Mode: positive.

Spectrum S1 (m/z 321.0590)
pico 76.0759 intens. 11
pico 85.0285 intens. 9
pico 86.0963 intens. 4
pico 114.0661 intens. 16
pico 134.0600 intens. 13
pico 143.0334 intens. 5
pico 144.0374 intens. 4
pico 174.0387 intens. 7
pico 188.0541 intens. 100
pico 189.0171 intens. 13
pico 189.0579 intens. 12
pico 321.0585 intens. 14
Mass differences fit C5H8O4 to 189.0171. By mass alone: 114.0661 C4H8N3O+, 85.0285 C4H5O2+, 76.0759 C3H10NO+. Formula candidates: C9H14N4O7P+ (81% of fragment height). Retention time: 30 s.

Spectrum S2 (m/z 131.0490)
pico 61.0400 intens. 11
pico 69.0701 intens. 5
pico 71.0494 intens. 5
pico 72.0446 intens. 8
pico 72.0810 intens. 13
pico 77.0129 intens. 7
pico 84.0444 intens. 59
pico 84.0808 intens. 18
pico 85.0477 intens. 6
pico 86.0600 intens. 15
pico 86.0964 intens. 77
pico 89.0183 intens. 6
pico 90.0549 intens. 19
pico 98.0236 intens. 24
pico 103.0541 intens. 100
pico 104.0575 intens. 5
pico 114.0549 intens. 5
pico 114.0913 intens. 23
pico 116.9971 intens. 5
Mass differences fit CO to 103.0541. By mass alone: 103.0541 C8H7+, 84.0808 C5H10N+, 69.0701 C5H9+. Commonly read as 84.0808 (lysine or pipecolate immonium), though other structures fit. Retention time: 30 s.

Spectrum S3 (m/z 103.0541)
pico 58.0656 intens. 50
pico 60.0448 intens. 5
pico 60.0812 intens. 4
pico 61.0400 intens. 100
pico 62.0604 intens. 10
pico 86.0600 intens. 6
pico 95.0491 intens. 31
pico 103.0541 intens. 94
Composition C8H7+; not identified further. This ion alone may not settle the call. Some main peaks are unassigned, so the spectrum may be mixed. Retention time: 31 s.

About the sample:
Organism or sample type: Homo sapiens
Instrument: Q Exactive
Preparation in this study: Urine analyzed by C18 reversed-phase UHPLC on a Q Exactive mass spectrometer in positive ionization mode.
Sample metadata: method: C18 RP-UHPLC positive mode, Q Exactive; clinical group: type 1 diabetes; material: urine
Dataset: SEED Grants - - Urine
